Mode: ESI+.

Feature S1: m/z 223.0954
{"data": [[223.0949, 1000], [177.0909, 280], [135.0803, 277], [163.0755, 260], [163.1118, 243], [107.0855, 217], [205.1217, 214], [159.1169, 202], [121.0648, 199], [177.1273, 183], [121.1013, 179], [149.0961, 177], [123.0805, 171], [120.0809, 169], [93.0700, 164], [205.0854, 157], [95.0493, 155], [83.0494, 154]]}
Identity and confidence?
Precursor loses H2O to 205.0854, CH2O2 to 177.0909, C2H2O3 to 149.0961. Fragments with one fitting formula: 163.1118 C11H15O+, 149.0961 C10H13O+, 135.0803 C9H11O+, 123.0805 C8H11O+, 121.0648 C8H9O+, 120.0809 C8H10N+, 107.0855 C8H11+, 95.0493 C6H7O+, 93.0700 C7H9+, 83.0494 C5H7O+. Commonly read as 120.0809 (phenylalanine immonium), though other structures fit. Elutes at 1.4 min.

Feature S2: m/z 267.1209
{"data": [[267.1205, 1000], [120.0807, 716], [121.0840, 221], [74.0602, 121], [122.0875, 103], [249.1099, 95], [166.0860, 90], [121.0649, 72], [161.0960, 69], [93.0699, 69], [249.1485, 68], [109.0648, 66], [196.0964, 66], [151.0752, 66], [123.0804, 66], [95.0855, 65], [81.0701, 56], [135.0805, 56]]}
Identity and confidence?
Precursor loses H2O to 249.1099. Fragments with one fitting formula: 135.0805 C9H11O+, 123.0804 C8H11O+, 121.0649 C8H9O+, 120.0807 C8H10N+, 109.0648 C7H9O+, 95.0855 C7H11+, 93.0699 C7H9+, 81.0701 C6H9+, 74.0602 C3H8NO+. Commonly read as 120.0807 (phenylalanine immonium), though other structures fit. Elutes at 1.4 min.

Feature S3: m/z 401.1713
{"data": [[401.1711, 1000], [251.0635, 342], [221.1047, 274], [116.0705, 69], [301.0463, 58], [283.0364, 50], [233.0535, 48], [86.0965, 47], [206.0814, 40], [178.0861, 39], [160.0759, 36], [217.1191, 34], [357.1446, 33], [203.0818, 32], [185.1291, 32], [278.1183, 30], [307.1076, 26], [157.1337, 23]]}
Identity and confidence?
Fragments with one fitting formula: 157.1337 C8H17N2O+, 116.0705 C5H10NO2+, 86.0965 C5H12N+. Elutes at 1.5 min.

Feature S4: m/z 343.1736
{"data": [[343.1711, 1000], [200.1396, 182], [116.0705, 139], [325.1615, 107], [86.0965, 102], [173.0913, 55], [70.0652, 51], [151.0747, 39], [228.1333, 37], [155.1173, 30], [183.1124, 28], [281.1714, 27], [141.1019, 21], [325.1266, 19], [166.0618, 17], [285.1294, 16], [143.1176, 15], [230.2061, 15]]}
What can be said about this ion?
Candidate ion formulas, none certain: C13H23N6O5+ (74% of fragment height). Fragments with one fitting formula: 143.1176 C7H15N2O+, 141.1019 C7H13N2O+, 116.0705 C5H10NO2+, 86.0965 C5H12N+, 70.0652 C4H8N+. Commonly read as 86.0965 (leucine or isoleucine immonium), 70.0652 (proline immonium), though other structures fit. Elutes at 1.5 min.

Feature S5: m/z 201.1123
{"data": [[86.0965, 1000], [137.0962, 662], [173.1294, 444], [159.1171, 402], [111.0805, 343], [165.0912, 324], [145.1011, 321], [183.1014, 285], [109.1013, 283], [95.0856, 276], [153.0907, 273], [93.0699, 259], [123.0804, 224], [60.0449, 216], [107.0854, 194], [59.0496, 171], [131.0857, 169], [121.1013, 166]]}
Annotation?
Precursor loses H2O to 183.1014, 2 H2O to 165.0912, CH2O2 + H2O to 137.0962. Fragments with one fitting formula: 137.0962 C9H13O+, 123.0804 C8H11O+, 111.0805 C7H11O+, 109.1013 C8H13+, 107.0854 C8H11+, 95.0856 C7H11+, 93.0699 C7H9+, 59.0496 C3H7O+. Elutes at 1.5 min.

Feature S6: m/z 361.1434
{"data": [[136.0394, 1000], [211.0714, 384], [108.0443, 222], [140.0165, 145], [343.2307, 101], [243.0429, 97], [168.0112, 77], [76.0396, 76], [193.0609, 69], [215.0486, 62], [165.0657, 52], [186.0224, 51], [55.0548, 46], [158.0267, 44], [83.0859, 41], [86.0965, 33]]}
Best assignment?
Candidate ion formulas, none certain: C15H25N2O6S+ (89% of fragment height). Fragments with one fitting formula: 108.0443 C6H6NO+, 76.0396 C2H6NO2+. Elutes at 1.5 min.

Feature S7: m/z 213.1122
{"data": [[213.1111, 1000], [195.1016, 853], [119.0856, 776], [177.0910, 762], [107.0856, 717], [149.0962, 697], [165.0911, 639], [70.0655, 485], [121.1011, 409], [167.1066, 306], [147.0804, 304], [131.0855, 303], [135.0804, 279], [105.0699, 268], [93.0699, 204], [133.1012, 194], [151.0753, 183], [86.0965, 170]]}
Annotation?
Precursor loses H2O to 195.1016, 2 H2O to 177.0910, CH2O2 to 167.1066, CH2O2 + H2O to 149.0962. Fragments with one fitting formula: 165.0911 C10H13O2+, 149.0962 C10H13O+, 135.0804 C9H11O+, 119.0856 C9H11+, 107.0856 C8H11+, 105.0699 C8H9+, 93.0699 C7H9+, 70.0655 C4H8N+. Commonly read as 70.0655 (proline immonium), though other structures fit. Elutes at 1.5 min.

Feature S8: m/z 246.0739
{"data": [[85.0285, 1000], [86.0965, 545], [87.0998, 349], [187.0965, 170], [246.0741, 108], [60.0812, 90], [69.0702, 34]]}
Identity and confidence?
The ion is C11H13NNaO4+. This ion alone may not settle the call. Elutes at 1.5 min.

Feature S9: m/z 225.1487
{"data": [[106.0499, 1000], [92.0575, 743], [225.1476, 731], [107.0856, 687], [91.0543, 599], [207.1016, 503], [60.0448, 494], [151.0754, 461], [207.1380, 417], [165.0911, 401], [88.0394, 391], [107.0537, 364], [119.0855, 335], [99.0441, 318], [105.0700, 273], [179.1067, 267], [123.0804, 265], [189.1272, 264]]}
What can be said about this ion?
Ion C13H21O3+, likely [M+H]+ of C13H20O3; structure open. Elutes at 1.6 min.
Fragment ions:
  91.0543 C7H7+ (C6H14O3 lost)
  99.0441 C5H7O2+ (C8H14O lost)
  105.0700 C8H9+ (C5H12O3 lost)
  107.0856 C8H11+ (C5H10O3 lost)
  119.0855 C9H11+ (C4H10O3 lost)
  123.0804 C8H11O+ (C5H10O2 lost)
  151.0754 C9H11O2+ (C4H10O lost)
  165.0911 C10H13O2+ (C3H8O lost)
  179.1067 C11H15O2+ (C2H6O lost)
  189.1272 C13H17O+ (2 H2O lost)
  207.1380 C13H19O2+ (H2O lost)
  225.1476 precursor

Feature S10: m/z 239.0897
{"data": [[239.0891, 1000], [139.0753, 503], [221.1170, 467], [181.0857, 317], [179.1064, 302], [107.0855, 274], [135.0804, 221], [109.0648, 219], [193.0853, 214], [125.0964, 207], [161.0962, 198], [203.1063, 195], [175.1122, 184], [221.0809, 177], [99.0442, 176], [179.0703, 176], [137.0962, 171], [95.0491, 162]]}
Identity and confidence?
Ion C10H16NaO5+, likely [M+Na]+ of C10H16O5; structure open. Elutes at 1.6 min.
Fragment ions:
  95.0491 C6H7O+ (C4H9NaO4 lost)
  99.0442 C5H7O2+ (C5H9NaO3 lost)
  107.0855 C8H11+ (C2H5NaO5 lost)
  109.0648 C7H9O+ (C3H7NaO4 lost)
  125.0964 C8H13O+ (C2H3NaO4 lost)
  135.0804 C9H11O+ (CH5NaO4 lost)
  137.0962 C9H13O+ (CH3NaO4 lost)
  139.0753 C8H11O2+ (C2H5NaO3 lost)
  179.0703 C10H11O3+ (H5NaO2 lost)
  181.0857 C10H13O3+ (H3NaO2 lost)
  239.0891 precursor

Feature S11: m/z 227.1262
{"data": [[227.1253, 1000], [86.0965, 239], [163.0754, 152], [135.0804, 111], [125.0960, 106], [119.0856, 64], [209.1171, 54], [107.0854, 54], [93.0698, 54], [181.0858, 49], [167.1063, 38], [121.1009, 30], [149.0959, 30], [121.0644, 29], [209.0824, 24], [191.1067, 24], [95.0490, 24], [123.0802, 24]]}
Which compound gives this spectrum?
Fragments with one fitting formula: 149.0959 C10H13O+, 135.0804 C9H11O+, 125.0960 C8H13O+, 123.0802 C8H11O+, 121.0644 C8H9O+, 119.0856 C9H11+, 107.0854 C8H11+, 95.0490 C6H7O+, 93.0698 C7H9+, 86.0965 C5H12N+. Commonly read as 86.0965 (leucine or isoleucine immonium), though other structures fit. Elutes at 1.6 min.

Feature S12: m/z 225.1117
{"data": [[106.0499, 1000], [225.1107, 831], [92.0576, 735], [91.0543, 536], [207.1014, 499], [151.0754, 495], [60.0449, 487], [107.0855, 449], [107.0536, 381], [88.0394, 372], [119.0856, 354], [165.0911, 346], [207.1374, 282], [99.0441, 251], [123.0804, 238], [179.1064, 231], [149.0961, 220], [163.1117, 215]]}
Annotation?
Best ion formula, uncertain: C12H17O4+. This scan alone may not settle the call. Elutes at 1.6 min.
Fragment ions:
  91.0543 C7H7+ (C5H10O4 lost)
  99.0441 C5H7O2+ (C7H10O2 lost)
  107.0855 C8H11+ (C4H6O4 lost)
  119.0856 C9H11+ (C3H6O4 lost)
  123.0804 C8H11O+ (C4H6O3 lost)
  149.0961 C10H13O+ (C2H4O3 lost)
  151.0754 C9H11O2+ (C3H6O2 lost)
  163.1117 C11H15O+ (CH2O3 lost)
  165.0911 C10H13O2+ (C2H4O2 lost)
  179.1064 C11H15O2+ (CH2O2 lost)
  207.1014 C12H15O3+ (H2O lost)
  225.1107 precursor

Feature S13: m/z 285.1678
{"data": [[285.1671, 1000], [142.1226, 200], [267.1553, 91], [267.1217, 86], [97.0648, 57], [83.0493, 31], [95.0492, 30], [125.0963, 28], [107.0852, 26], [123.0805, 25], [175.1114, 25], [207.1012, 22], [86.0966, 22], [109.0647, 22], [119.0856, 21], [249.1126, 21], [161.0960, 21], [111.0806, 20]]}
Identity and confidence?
Fragments with one fitting formula: 142.1226 C8H16NO+, 123.0805 C8H11O+, 119.0856 C9H11+, 109.0647 C7H9O+, 107.0852 C8H11+, 97.0648 C6H9O+, 95.0492 C6H7O+, 86.0966 C5H12N+, 83.0493 C5H7O+. Elutes at 1.6 min.

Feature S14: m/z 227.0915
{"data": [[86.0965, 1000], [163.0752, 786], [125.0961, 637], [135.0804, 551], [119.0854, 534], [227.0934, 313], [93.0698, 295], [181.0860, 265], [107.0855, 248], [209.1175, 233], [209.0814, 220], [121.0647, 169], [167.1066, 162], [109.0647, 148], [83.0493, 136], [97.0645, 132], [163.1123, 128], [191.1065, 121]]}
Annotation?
Precursor loses H2O to 209.0814, CH2O2 to 181.0860, CH2O2 + H2O to 163.0752. Fragments with one fitting formula: 135.0804 C9H11O+, 125.0961 C8H13O+, 121.0647 C8H9O+, 119.0854 C9H11+, 109.0647 C7H9O+, 107.0855 C8H11+, 97.0645 C6H9O+, 93.0698 C7H9+, 83.0493 C5H7O+. Elutes at 1.6 min.

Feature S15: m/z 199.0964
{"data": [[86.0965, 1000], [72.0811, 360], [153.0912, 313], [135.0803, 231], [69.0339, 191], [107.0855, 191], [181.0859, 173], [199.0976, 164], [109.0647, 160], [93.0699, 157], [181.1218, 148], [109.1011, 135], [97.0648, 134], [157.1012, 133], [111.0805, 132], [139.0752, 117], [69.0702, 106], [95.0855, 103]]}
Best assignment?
Precursor loses H2O to 181.0859, CH2O2 to 153.0912, C2H4O2 to 139.0752, CH2O2 + H2O to 135.0803. Fragments with one fitting formula: 153.0912 C9H13O2+, 135.0803 C9H11O+, 111.0805 C7H11O+, 109.1011 C8H13+, 109.0647 C7H9O+, 107.0855 C8H11+, 97.0648 C6H9O+, 95.0855 C7H11+, 93.0699 C7H9+, 69.0702 C5H9+, 69.0339 C4H5O+. Elutes at 1.6 min.

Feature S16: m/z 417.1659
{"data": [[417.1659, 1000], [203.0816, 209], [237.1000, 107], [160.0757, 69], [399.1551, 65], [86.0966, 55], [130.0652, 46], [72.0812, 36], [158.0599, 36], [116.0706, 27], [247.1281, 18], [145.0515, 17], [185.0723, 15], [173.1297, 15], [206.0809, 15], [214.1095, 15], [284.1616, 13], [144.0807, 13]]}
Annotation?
Best ion formula, uncertain: C21H25N2O7+. Elutes at 1.7 min.
Fragment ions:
  72.0812 C4H10N+
  86.0966 C5H12N+
  116.0706 C5H10NO2+
  130.0652 C9H8N+
  144.0807 C10H10N+
  158.0599 C10H8NO+
  160.0757 C10H10NO+
  203.0816 C11H11N2O2+
  206.0809 C11H12NO3+
  237.1000 C12H15NO4+•
  247.1281 C10H19N2O5+ (C11H6O2 lost)
  399.1551 C21H23N2O6+ (H2O lost)
  417.1659 precursor

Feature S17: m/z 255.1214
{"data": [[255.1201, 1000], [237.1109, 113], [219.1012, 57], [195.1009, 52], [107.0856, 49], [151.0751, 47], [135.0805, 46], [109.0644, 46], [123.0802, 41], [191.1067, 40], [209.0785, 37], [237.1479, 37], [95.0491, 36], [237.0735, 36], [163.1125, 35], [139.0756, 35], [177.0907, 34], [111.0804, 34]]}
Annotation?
Precursor loses H2O to 237.1109, 2 H2O to 219.1012, C2H4O2 to 195.1009, C6H10O4 to 109.0644. Fragments with one fitting formula: 139.0756 C8H11O2+, 135.0805 C9H11O+, 123.0802 C8H11O+, 111.0804 C7H11O+, 109.0644 C7H9O+, 107.0856 C8H11+, 95.0491 C6H7O+. Elutes at 1.7 min.

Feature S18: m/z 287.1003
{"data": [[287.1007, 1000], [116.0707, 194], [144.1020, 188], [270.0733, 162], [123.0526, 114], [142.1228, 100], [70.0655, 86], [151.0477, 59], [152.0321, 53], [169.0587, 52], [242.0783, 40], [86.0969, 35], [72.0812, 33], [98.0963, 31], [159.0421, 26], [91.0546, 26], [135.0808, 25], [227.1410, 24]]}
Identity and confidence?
[M+Na]+ of C13H16N2O4, probably Phenylacetylglutamine, NC(=O)CCC(NC(=O)Cc1ccccc1)C(=O)O. Likely class: Carboxylic acids and derivatives. Elutes at 1.7 min.
Fragment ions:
  70.0655 C4H8N+
  72.0812 C4H10N+
  86.0969 C5H12N+
  91.0546 C7H7+ benzyl/tropylium
  98.0963 C6H12N+ (C7H4NNaO4 lost)
  116.0707 C5H10NO2+ (C8H6NNaO2 lost)
  123.0526 C4H8N2NaO+ (C9H8O3 lost)
  135.0808 C9H11O+ (C4H5N2NaO3 lost)
  144.1020 C7H14NO2+ (C6H2NNaO2 lost)
  151.0477 C5H8N2NaO2+ (C8H8O2 lost)
  152.0321 C5H7NNaO3+ (C8H9NO lost)
  159.0421 C8H8NaO2+ (C5H8N2O2 lost)
  169.0587 C5H10N2NaO3+ (C8H6O lost)
  242.0783 C12H13NNaO3+ (CH3NO lost)
  270.0733 C13H13NNaO4+ (NH3 lost)
  287.1007 precursor
Possible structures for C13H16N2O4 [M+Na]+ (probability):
  Phenylacetylglutamine, NC(=O)CCC(NC(=O)Cc1ccccc1)C(=O)O, p=0.80
  other, p=0.20

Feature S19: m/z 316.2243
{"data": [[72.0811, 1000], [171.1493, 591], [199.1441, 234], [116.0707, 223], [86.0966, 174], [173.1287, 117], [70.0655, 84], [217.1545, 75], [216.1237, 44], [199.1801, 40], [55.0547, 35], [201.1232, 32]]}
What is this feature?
Likely CC(C)C(N)C(=O)NC(C(=O)NC(C(=O)O)C(C)C)C(C)C or a close isomer (C15H29N3O4, [M+H]+). Likely class: Polypeptides. Elutes at 1.7 min.
Fragment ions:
  70.0655 C4H8N+
  72.0811 C4H10N+
  86.0966 C5H12N+
  116.0707 C5H10NO2+
  171.1493 C9H19N2O+ (C6H11NO3 lost)
  173.1287 C8H17N2O2+ (C7H13NO2 lost)
  199.1441 C10H19N2O2+ (C5H11NO2 lost)
  199.1801 C11H23N2O+ (C4H7NO3 lost)
  216.1237 C10H18NO4+ (C5H12N2 lost)
  217.1545 C10H21N2O3+ (C5H9NO lost)
Possible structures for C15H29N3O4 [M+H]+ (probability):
  CC(C)C(N)C(=O)NC(C(=O)NC(C(=O)O)C(C)C)C(C)C, p=0.71
  other, p=0.29

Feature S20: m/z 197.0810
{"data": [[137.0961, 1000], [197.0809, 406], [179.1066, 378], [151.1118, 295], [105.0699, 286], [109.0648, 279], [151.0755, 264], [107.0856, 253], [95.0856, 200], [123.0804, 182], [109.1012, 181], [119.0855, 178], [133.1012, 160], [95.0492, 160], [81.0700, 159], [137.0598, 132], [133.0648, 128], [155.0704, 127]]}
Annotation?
Tentatively Cantharidin, CC12C(=O)OC(=O)C1(C)C1CCC2O1 or a related isomer (C10H12O4, [M+H]+). Elutes at 1.7 min.
Fragment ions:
  81.0700 C6H9+ (C4H4O4 lost)
  95.0492 C6H7O+ (C4H6O3 lost)
  95.0856 C7H11+ (C3H2O4 lost)
  105.0699 C8H9+ (C2H4O4 lost)
  107.0856 C8H11+ (C2H2O4 lost)
  109.0648 C7H9O+ (C3H4O3 lost)
  109.1012 C8H13+ (C2O4 lost)
  119.0855 C9H11+ (CH2O4 lost)
  123.0804 C8H11O+ (C2H2O3 lost)
  133.0648 C9H9O+ (CH2O2 + H2O lost)
  137.0598 C8H9O2+ (C2H4O2 lost)
  151.0755 C9H11O2+ (CH2O2 lost)
  155.0704 C8H11O3+ (C2H2O lost)
  197.0809 precursor
Possible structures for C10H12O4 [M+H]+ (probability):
  Cantharidin, CC12C(=O)OC(=O)C1(C)C1CCC2O1, p=0.24
  other, p=0.76

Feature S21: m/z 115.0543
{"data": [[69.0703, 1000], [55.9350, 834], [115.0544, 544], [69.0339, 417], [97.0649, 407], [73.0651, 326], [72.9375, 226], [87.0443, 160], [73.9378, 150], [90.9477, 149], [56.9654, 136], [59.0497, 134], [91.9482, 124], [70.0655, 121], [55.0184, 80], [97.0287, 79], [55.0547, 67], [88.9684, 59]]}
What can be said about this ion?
Likely inorganic or metal-containing ion. This scan alone may not settle the call. Elutes at 1.8 min.

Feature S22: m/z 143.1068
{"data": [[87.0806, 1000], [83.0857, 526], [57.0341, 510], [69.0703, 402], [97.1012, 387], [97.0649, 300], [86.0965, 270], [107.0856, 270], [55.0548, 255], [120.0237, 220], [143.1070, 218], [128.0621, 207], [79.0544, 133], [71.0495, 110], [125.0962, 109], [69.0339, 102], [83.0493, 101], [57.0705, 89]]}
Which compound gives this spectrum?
Precursor loses 2 H2O to 107.0856, CH2O2 to 97.1012, C2H6O to 97.0649, C2H4O2 to 83.0857. Fragments with one fitting formula: 125.0962 C8H13O+, 97.1012 C7H13+, 97.0649 C6H9O+, 87.0806 C5H11O+, 86.0965 C5H12N+, 83.0857 C6H11+, 83.0493 C5H7O+, 71.0495 C4H7O+, 69.0703 C5H9+, 69.0339 C4H5O+. Commonly read as 86.0965 (leucine or isoleucine immonium), though other structures fit. Elutes at 1.8 min.

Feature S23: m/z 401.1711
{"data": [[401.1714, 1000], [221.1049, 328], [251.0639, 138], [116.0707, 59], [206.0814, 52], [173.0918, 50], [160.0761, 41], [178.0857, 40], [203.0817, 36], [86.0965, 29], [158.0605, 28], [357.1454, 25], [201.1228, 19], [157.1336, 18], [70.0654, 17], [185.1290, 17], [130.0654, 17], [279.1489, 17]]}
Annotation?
Fragments with one fitting formula: 173.0918 C7H13N2O3+, 157.1336 C8H17N2O+, 130.0654 C9H8N+, 116.0707 C5H10NO2+, 86.0965 C5H12N+, 70.0654 C4H8N+. Elutes at 1.8 min.

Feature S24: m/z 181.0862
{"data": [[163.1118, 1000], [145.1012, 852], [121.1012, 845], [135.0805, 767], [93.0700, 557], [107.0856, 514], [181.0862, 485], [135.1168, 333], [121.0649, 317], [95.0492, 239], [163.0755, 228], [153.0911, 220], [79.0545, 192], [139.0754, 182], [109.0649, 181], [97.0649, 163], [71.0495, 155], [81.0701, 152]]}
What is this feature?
The ion is C10H13O3+. Elutes at 1.9 min.
Fragment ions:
  71.0495 C4H7O+ (C6H6O2 lost)
  79.0545 C6H7+ (C4H6O3 lost)
  81.0701 C6H9+ (C4H4O3 lost)
  93.0700 C7H9+ (C3H4O3 lost)
  95.0492 C6H7O+ (C4H6O2 lost)
  97.0649 C6H9O+ (C4H4O2 lost)
  107.0856 C8H11+ (C2H2O3 lost)
  109.0649 C7H9O+ (C3H4O2 lost)
  121.0649 C8H9O+ (C2H4O2 lost)
  135.0805 C9H11O+ (CH2O2 lost)
  139.0754 C8H11O2+ (C2H2O lost)
  153.0911 C9H13O2+ (CO lost)
  163.0755 C10H11O2+ (H2O lost)
  181.0862 precursor

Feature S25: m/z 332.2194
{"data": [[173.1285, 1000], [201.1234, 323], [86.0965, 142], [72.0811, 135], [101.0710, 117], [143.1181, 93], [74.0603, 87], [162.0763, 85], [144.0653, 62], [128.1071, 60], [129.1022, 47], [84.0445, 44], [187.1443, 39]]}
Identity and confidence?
Ion C15H30N3O5+, likely [M+H]+ of C15H29N3O5; structure open. Elutes at 2.0 min.
Fragment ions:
  72.0811 C4H10N+
  74.0603 C3H8NO+
  84.0445 C4H6NO+
  86.0965 C5H12N+
  101.0710 C4H9N2O+
  128.1071 C7H14NO+
  129.1022 C6H13N2O+
  143.1181 C7H15N2O+ (C8H15NO4 lost)
  144.0653 C6H10NO3+ (C9H20N2O2 lost)
  162.0763 C6H12NO4+ (C9H18N2O lost)
  173.1285 C8H17N2O2+ (C7H13NO3 lost)
  201.1234 C9H17N2O3+ (C6H13NO2 lost)
Possible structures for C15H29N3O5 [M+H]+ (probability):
  Thr-Val-Leu, CC(C)CC(NC(=O)C(NC(=O)C(N)C(C)O)C(C)C)C(=O)O, p=0.20
  Thr-Val-Ile, CCC(C)C(NC(=O)C(NC(=O)C(N)C(C)O)C(C)C)C(=O)O, p=0.14
  other, p=0.66

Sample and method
Source given for the study: environmental samples
Instrument: Q Exactive
Sample: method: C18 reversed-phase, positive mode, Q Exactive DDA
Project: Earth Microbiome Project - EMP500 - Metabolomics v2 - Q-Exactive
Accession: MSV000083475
